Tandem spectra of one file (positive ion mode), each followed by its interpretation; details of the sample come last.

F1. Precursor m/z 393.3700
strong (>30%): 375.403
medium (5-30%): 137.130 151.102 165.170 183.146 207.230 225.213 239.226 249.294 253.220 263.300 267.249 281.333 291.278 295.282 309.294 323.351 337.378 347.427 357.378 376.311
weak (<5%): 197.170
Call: Best ion formula, uncertain: C26H49O2+. A better scan would help confirm this. Some main peaks are unassigned, so the spectrum may be mixed. Observed at 43.1 min.

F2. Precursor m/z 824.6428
strong (>30%): 227.200 [C14H27O2+] 228.203 255.231 [C16H31O2+] 256.234
weak (<5%): 184.073
Call: Likely formula C44H86O12 ([M+NH4]+, ion C44H90NO12+). Observed at 44.5 min.
Chance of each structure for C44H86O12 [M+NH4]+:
  CCCCCCCCCCCCCC(=O)OCCOCCOCCOCCOCCOCCOCCOCCOCCOC(=O)CCCCCCCCCCC (in silico): 23%
  not listed: 77%

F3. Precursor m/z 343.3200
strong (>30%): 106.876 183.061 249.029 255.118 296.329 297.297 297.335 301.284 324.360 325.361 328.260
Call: Best ion formula, uncertain: C21H43O3+. A better scan would help confirm this. Observed at 43.1 min.

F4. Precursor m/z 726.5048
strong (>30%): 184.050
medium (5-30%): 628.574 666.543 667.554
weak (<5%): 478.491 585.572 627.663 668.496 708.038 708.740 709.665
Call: Best ion formula, uncertain: C40H73NO8P+. Likely class: Glycerophospholipids. Observed at 44.0 min.

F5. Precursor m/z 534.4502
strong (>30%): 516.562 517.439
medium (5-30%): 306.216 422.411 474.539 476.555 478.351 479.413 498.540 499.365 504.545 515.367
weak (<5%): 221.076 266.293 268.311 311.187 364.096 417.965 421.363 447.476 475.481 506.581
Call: Best ion formula, uncertain: C33H60NO4+. A better scan would help confirm this. Some main peaks are unassigned, so the spectrum may be mixed. Observed at 44.2 min.

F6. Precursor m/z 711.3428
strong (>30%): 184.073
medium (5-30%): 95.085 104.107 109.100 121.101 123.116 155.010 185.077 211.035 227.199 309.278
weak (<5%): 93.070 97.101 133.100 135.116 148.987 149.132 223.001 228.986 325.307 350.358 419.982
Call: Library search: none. No formula scored well. Low-mass fragments fit 123.116 C9H15+, 121.101 C9H13+, 109.100 C8H13+, 104.107 C5H14NO+, 95.085 C7H11+. Observed at 43.9 min.

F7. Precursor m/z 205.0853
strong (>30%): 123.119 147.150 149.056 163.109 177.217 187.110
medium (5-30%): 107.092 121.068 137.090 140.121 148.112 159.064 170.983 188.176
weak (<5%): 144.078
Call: Best ion formula, uncertain: C12H13O3+. A better scan would help confirm this. Some main peaks are unassigned, so the spectrum may be mixed. Observed at 43.1 min.

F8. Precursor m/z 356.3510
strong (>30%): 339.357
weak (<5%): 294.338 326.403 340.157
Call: Ion formula C22H46NO2+; adduct and structure open. Some main peaks are unassigned, so the spectrum may be mixed. Observed at 44.4 min.

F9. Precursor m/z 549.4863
strong (>30%): 95.085 [C7H11+] 437.223 549.487 [C35H65O4+ (precursor)]
medium (5-30%): 97.101 [C7H13+] 107.085 [C8H11+] 109.101 [C8H13+] 111.117 [C8H15+] 121.101 [C9H13+] 123.117 [C9H15+] 135.117 [C10H15+] 137.132 [C10H17+] 149.132 [C11H17+] 219.210 [C16H27+] 237.221 [C16H29O+] 239.236 [C16H31O+] 493.287
weak (<5%): 93.070 [C7H9+] 111.080 [C7H11O+] 139.111 [C9H15O+] 151.148 [C11H19+] 163.148 [C12H19+] 381.161
Call: Ion formula C35H65O4+; adduct and structure open. A better scan would help confirm this. Observed at 43.5 min.

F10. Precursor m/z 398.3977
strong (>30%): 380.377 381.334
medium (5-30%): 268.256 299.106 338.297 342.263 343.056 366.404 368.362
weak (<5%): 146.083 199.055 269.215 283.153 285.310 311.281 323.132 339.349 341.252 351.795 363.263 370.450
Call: Best ion formula, uncertain: C25H52NO2+. Some main peaks are unassigned, so the spectrum may be mixed. Observed at 43.2 min.

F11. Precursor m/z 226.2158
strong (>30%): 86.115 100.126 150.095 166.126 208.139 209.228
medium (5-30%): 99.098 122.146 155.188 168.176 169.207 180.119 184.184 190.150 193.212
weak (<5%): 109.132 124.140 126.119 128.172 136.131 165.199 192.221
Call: Best ion formula, uncertain: C14H28NO+. A better scan would help confirm this. Some main peaks are unassigned, so the spectrum may be mixed. Observed at 43.7 min.

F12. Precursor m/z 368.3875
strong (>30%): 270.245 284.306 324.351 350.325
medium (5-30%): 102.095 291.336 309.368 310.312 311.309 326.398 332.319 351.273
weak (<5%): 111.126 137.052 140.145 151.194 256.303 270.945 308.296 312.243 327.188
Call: Best ion formula, uncertain: C24H50NO+. A better scan would help confirm this. Observed at 43.4 min.

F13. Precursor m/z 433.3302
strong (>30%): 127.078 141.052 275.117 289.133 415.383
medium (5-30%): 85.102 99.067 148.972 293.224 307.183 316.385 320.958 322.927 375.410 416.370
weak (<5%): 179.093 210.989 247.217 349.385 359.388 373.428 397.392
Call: Best ion formula, uncertain: C27H45O4+. This spectrum alone may not be enough to confirm it. Some main peaks are unassigned, so the spectrum may be mixed. Observed at 43.5 min.

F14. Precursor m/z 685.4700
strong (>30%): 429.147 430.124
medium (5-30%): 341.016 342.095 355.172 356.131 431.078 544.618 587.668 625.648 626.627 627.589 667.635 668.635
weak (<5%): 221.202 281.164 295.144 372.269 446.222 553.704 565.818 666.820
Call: Reads as siloxane background ion. A better scan would help confirm this. Observed at 43.3 min.

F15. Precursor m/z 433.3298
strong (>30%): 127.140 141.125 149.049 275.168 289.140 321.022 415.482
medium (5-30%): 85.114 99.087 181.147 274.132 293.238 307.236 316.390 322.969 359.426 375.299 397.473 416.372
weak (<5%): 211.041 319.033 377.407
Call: Best ion formula, uncertain: C27H45O4+. Some main peaks are unassigned, so the spectrum may be mixed. Observed at 44.6 min.

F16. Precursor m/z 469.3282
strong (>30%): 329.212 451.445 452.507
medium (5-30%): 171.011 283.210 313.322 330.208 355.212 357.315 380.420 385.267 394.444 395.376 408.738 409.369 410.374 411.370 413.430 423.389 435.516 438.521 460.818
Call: Best ion formula, uncertain: C30H45O4+. Observed at 43.9 min.

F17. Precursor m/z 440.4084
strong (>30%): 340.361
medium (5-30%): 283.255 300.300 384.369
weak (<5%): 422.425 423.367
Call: Ion formula C27H54NO3+; adduct and structure open. A better scan would help confirm this. Observed at 43.2 min.

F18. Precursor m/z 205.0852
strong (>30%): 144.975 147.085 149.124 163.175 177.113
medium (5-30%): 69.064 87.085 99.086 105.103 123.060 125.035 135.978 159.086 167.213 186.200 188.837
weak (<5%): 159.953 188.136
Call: Best ion formula, uncertain: C12H13O3+. A better scan would help confirm this. Some main peaks are unassigned, so the spectrum may be mixed. Observed at 44.4 min.

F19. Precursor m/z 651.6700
strong (>30%): 149.096 [C10H13O+]
medium (5-30%): 121.064 [C8H9O+] 177.091 363.171 419.233
weak (<5%): 184.073 307.109 326.339
Call: Best ion formula, uncertain: C42H87N2O2+. Observed at 44.1 min.

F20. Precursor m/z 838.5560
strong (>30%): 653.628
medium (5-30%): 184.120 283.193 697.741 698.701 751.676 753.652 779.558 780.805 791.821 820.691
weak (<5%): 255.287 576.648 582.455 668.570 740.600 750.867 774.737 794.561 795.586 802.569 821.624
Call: Best ion formula, uncertain: C46H81NO10P+. Observed at 44.1 min.

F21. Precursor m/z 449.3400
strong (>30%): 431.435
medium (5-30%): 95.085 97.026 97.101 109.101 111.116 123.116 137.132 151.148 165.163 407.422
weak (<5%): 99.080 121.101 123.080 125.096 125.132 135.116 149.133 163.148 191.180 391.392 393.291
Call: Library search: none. No formula scored well. Low-mass fragments fit 165.163 C12H21+, 151.148 C11H19+, 137.132 C10H17+, 123.116 C9H15+, 111.116 C8H15+, 109.101 C8H13+, 97.101 C7H13+, 95.085 C7H11+. Observed at 43.0 min.

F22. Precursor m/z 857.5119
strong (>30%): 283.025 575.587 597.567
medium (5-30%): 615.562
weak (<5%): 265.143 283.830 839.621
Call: Best ion formula, uncertain: C43H79NaO13P+. Observed at 44.2 min.

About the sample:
Organism: Homo sapiens
Instrument: LTQ Orbitrap Velos
Sample metadata: treatment: mock infection (control); time: 36 h; method: lipidomics LC-MS/MS, HSST3 column, positive mode; material: primary lung fibroblasts
Study: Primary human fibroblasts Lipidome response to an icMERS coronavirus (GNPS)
